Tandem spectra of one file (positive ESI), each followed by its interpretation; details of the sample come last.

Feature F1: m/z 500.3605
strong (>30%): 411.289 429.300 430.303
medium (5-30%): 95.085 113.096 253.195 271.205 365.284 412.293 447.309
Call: [M+NH4]+ of C27H46O7; a weak lead is CC(CCC(=O)C(O)C(O)CO)C1CCC2C3C(O)CC4CC(O)CCC4(C)C3CC(O)C12C or something close to it. Class: Steroids and steroid derivatives. tR 3.5 min.
Annotated peaks: 447.309 C27H43O5+ loss of 2 H2O + NH3; 429.300 C27H41O4+ loss of H9NO3; 411.289 C27H39O3+ loss of H11NO4; 365.284 C26H37O+; 271.205 C19H27O+; 253.195 C19H25+; 113.096 C7H13O+; 95.085 C7H11+

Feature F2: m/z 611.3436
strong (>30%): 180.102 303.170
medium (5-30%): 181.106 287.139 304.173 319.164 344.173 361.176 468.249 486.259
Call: Ion C33H47N4O7+, likely [M+H]+ of C33H46N4O7; structure open. tR 3.5 min.
Annotated peaks: 486.259 C26H36N3O6+; 468.249 C26H34N3O5+; 361.176 C19H25N2O5+; 319.164 C17H23N2O4+; 303.170 C17H23N2O3+; 287.139 C16H19N2O3+; 180.102 C10H14NO2+

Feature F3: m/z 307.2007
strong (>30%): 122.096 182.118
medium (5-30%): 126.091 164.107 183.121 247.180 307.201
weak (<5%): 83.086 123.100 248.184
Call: Best ion formula, uncertain: C17H27N2O3+. tR 3.5 min.
Annotated peaks: 307.201 precursor; 247.180 C15H23N2O+ loss of C2H4O2; 182.118 C10H16NO2+; 164.107 C10H14NO+; 126.091 C7H12NO+; 122.096 C8H12N+; 83.086 C6H11+

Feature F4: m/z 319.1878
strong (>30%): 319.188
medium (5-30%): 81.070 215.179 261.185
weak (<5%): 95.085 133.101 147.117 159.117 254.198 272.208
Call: Ion C17H28NaO4+, likely [M+Na]+ of C17H28O4; structure open. tR 3.5 min.
Annotated peaks: 319.188 precursor; 215.179 C16H23+; 159.117 C12H15+; 147.117 C11H15+; 133.101 C10H13+; 95.085 C7H11+; 81.070 C6H9+

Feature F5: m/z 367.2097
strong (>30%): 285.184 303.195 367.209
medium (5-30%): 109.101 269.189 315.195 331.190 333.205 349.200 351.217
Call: Ion C20H31O6+, likely [M+H]+ of C20H30O6; structure open. tR 3.5 min.
Structure candidates for C20H30O6 [M+H]+, most likely first: CC1(C(=O)O)CCCC2(C)C1CCC13CC(CCC12O)C(O)(CO)C3=O 6%; CC12CC(O)C3(O)C4(C)CCCC(C)(C(=O)O)C4CC(O)C3(CC1=O)C2 4%; something else 90%
Annotated peaks: 367.209 precursor; 349.200 C20H29O5+ loss of H2O; 331.190 C20H27O4+ loss of 2 H2O; 303.195 C19H27O3+ loss of CH2O2 + H2O; 285.184 C19H25O2+ loss of CH6O4; 269.189 C19H25O+ loss of CH6O5; 109.101 C8H13+

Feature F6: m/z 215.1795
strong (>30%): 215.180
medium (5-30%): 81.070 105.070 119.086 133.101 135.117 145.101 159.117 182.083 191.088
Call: Composition C16H23+; not identified further. This scan alone may not settle the call. tR 3.5 min.
Annotated peaks: 215.180 precursor; 159.117 C12H15+ loss of C4H8; 145.101 C11H13+ loss of C5H10; 135.117 C10H15+ loss of C6H8; 133.101 C10H13+ loss of C6H10; 119.086 C9H11+ loss of C7H12; 105.070 C8H9+; 81.070 C6H9+

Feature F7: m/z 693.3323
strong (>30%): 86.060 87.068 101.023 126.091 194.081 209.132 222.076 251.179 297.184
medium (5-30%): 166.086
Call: By mass alone: 101.023 C4H5O3+, 86.060 C4H8NO+. tR 3.5 min.

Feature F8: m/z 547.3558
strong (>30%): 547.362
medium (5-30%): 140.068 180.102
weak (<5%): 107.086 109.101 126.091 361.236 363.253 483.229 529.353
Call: Best ion formula, uncertain: C30H52NaO7+. This scan alone may not settle the call. tR 3.5 min.
Annotated peaks: 547.362 precursor; 529.353 C30H50NaO6+ loss of H2O; 109.101 C8H13+; 107.086 C8H11+

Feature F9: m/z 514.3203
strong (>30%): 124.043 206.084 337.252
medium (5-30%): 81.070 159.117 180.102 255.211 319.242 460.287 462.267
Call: [M+H]+ of C27H47NO6S; a weak lead is CC(CCC(=O)NCCS(C)(=O)=O)C1CCC2C3C(O)CC4CC(O)CCC4(C)C3CC(O)C12C or something close to it. Class: Steroids and steroid derivatives. tR 3.5 min.
Structure candidates for C27H47NO6S [M+H]+, most likely first: CC(CCC(=O)NCCS(C)(=O)=O)C1CCC2C3C(O)CC4CC(O)CCC4(C)C3CC(O)C12C 25%; CC(CCC(=O)NCCS(C)(=O)=O)C1CCC2C3C(O)C(O)C4CC(O)CCC4(C)C3CCC12C (in silico) 6%; something else 69%
Annotated peaks: 462.267 C26H40NO4S+ loss of CH8O2; 460.287 C27H42NO3S+ loss of 3 H2O; 337.252 C24H33O+; 319.242 C24H31+; 255.211 C19H27+; 206.084 C8H16NO3S+; 180.102 C10H14NO2+; 159.117 C12H15+; 124.043 C3H10NO2S+; 81.070 C6H9+

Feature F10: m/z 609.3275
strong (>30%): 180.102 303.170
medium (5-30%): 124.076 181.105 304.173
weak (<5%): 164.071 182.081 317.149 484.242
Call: Best ion formula, uncertain: C33H45N4O7+. Class: Tetrapyrroles and derivatives. tR 3.6 min.
Annotated peaks: 303.170 C17H23N2O3+; 180.102 C10H14NO2+; 124.076 C7H10NO+

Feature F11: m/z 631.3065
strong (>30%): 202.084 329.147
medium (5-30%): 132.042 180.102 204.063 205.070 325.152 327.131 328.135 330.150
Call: Ion C33H44N4NaO7+, likely [M+Na]+ of C33H44N4O7; structure open. Class: Tetrapyrroles and derivatives. This ion alone may not settle the call. tR 3.6 min.
Annotated peaks: 180.102 C10H14NO2+; 132.042 C6H7NNaO+

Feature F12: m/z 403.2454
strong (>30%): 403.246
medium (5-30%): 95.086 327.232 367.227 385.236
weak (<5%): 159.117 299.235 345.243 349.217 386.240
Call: Best ion formula, uncertain: C24H35O5+. Class: Steroids and steroid derivatives. tR 3.6 min.
Structure candidates for C24H34O5 [M+H]+, most likely first: Gamabufotalin, CC12CCC(O)CC1CCC1C2C(O)CC2(C)C(c3ccc(=O)oc3)CCC12O 13%; CC12CCC(O)CC1CCC1C2C(O)CC2(C)C(c3ccc(=O)oc3)CC(O)C12 7%; Bufogenin B, CC12CCC(O)CC1CCC1C2CCC2(C)C(c3ccc(=O)oc3)C(O)CC12O 4%; CC12CCC(O)CC1(O)CCC1C2CCC2(C)C(c3ccoc(=O)c3)CCC12O 3%; something else 73%
Annotated peaks: 403.246 precursor; 385.236 C24H33O4+ loss of H2O; 367.227 C24H31O3+ loss of 2 H2O; 349.217 C24H29O2+ loss of 3 H2O; 345.243 C22H33O3+ loss of C2H2O2; 327.232 C22H31O2+ loss of C2H4O3; 299.235 C21H31O+; 159.117 C12H15+; 95.086 C7H11+

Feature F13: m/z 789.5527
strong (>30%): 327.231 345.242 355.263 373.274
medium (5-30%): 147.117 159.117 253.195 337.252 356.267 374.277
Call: By mass alone: 159.117 C12H15+, 147.117 C11H15+. tR 3.6 min.

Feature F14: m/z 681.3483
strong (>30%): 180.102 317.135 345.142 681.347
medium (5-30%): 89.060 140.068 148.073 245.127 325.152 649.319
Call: Losses from the precursor: CH4O to 649.319. By mass alone: 89.060 C4H9O2+. tR 3.6 min.

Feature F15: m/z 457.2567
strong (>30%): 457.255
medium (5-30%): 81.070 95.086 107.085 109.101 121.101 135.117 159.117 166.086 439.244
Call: Ion C25H38NaO6+, likely [M+Na]+ of C25H38O6; structure open. This scan alone may not settle the call. tR 3.6 min.
Annotated peaks: 457.255 precursor; 439.244 C25H36NaO5+ loss of H2O; 159.117 C12H15+; 135.117 C10H15+; 121.101 C9H13+; 109.101 C8H13+; 107.085 C8H11+; 95.086 C7H11+; 81.070 C6H9+

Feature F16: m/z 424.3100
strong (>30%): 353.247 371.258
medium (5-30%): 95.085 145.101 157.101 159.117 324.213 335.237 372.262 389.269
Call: By mass alone: 159.117 C12H15+, 157.101 C12H13+, 145.101 C11H13+, 95.085 C7H11+. tR 3.6 min.

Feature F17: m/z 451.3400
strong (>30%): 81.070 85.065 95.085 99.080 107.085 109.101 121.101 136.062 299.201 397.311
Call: Best ion formula, uncertain: C27H47O5+. This scan alone may not settle the call. tR 3.6 min.
Annotated peaks: 397.311 C27H41O2+ loss of 3 H2O; 121.101 C9H13+; 109.101 C8H13+; 107.085 C8H11+; 99.080 C6H11O+; 95.085 C7H11+; 85.065 C5H9O+; 81.070 C6H9+

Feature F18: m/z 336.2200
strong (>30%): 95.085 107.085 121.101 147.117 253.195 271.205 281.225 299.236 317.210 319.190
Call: By mass alone: 147.117 C11H15+, 121.101 C9H13+, 107.085 C8H11+, 95.085 C7H11+. tR 3.6 min.

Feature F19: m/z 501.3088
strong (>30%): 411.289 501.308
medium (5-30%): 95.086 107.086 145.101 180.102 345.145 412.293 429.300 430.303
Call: By mass alone: 145.101 C11H13+, 107.086 C8H11+, 95.086 C7H11+. tR 3.7 min.

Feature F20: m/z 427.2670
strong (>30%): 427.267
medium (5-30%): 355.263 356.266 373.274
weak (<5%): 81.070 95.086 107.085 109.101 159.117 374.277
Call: Composition C21H40NaO7+; not identified further. This ion alone may not settle the call. tR 3.7 min.

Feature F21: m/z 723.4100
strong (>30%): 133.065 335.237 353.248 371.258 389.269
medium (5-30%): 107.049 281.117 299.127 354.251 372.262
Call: No annotation. tR 3.7 min.

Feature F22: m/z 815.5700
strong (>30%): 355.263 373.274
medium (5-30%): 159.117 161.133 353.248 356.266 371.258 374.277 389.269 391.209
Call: By mass alone: 161.133 C12H17+, 159.117 C12H15+. tR 3.7 min.

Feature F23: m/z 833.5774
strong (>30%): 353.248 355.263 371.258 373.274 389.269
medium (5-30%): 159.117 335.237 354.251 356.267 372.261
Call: By mass alone: 159.117 C12H15+. tR 3.7 min.

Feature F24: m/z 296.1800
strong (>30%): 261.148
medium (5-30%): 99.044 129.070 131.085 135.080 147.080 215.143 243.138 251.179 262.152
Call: By mass alone: 131.085 C10H11+. tR 3.7 min.

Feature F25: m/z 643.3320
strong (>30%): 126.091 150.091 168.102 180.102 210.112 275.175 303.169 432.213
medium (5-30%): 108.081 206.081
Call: Best ion formula, uncertain: C33H47N4O9+. This scan alone may not settle the call. tR 3.7 min.
Annotated peaks: 432.213 C22H30N3O6+; 303.169 C17H23N2O3+; 275.175 C16H23N2O2+; 210.112 C11H16NO3+; 206.081 C11H12NO3+; 180.102 C10H14NO2+; 168.102 C9H14NO2+; 150.091 C9H12NO+; 126.091 C7H12NO+; 108.081 C7H10N+

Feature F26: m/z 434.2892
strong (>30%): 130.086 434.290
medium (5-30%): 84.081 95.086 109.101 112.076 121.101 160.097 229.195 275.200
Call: Ion C25H40NO5+, likely [M+H]+ of C25H39NO5; structure open. tR 3.7 min.
Annotated peaks: 434.290 precursor; 275.200 C18H27O2+; 229.195 C17H25+; 160.097 C7H14NO3+; 130.086 C6H12NO2+; 121.101 C9H13+; 112.076 C6H10NO+; 109.101 C8H13+; 95.086 C7H11+; 84.081 C5H10N+

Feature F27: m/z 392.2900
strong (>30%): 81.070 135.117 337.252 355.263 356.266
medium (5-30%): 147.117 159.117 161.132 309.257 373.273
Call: Best ion formula, uncertain: C24H39O4+. The selected precursor is its M+1 isotope peak. tR 3.7 min.

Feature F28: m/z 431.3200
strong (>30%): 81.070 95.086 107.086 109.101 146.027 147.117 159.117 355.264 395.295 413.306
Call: By mass alone: 159.117 C12H15+, 147.117 C11H15+, 109.101 C8H13+, 107.086 C8H11+, 95.086 C7H11+, 81.070 C6H9+. tR 3.7 min.

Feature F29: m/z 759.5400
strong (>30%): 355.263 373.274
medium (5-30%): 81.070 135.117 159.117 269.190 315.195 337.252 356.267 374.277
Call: By mass alone: 159.117 C12H15+, 135.117 C10H15+, 81.070 C6H9+. tR 3.8 min.

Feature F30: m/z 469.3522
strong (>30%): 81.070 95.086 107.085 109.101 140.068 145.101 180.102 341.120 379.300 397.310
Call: Ion C27H49O6+, likely [M+H]+ of C27H48O6; structure open. Class: Steroids and steroid derivatives. tR 3.8 min.
Annotated peaks: 397.310 C27H41O2+ loss of H8O4; 379.300 C27H39O+ loss of H10O5; 145.101 C11H13+; 109.101 C8H13+; 107.085 C8H11+; 95.086 C7H11+; 81.070 C6H9+

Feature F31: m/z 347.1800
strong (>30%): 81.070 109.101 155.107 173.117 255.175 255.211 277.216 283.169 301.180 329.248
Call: By mass alone: 109.101 C8H13+, 81.070 C6H9+. tR 3.8 min.

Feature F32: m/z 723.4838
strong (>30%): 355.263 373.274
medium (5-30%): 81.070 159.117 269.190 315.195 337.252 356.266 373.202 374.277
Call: By mass alone: 159.117 C12H15+, 81.070 C6H9+. tR 3.8 min.

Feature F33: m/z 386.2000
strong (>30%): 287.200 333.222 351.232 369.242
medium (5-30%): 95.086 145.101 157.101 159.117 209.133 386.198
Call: By mass alone: 159.117 C12H15+, 157.101 C12H13+, 145.101 C11H13+, 95.086 C7H11+. tR 3.8 min.

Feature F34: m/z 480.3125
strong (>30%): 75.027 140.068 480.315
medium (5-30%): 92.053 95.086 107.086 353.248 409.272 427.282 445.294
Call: Best ion formula, uncertain: C27H46NO4S+. tR 3.8 min.
Structure candidates for C27H45NO4S [M+H]+, most likely first: CSCCNC(=O)CCC(C)C1CCC2C3C(O)CC4CC(O)CCC4(C)C3CC(=O)C12C (in silico) 17%; something else 83%
Annotated peaks: 480.315 precursor; 353.248 C24H33O2+; 107.086 C8H11+; 95.086 C7H11+; 92.053 C3H10NS+; 75.027 C3H7S+

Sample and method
Species: Rattus norvegicus
Instrument: Q Exactive
Preparation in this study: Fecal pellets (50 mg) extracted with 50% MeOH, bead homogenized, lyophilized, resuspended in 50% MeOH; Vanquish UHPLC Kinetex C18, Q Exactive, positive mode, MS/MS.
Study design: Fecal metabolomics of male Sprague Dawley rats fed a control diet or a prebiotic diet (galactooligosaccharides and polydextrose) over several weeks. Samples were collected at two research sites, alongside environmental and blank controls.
Material: feces
Project: ONR RatStudy
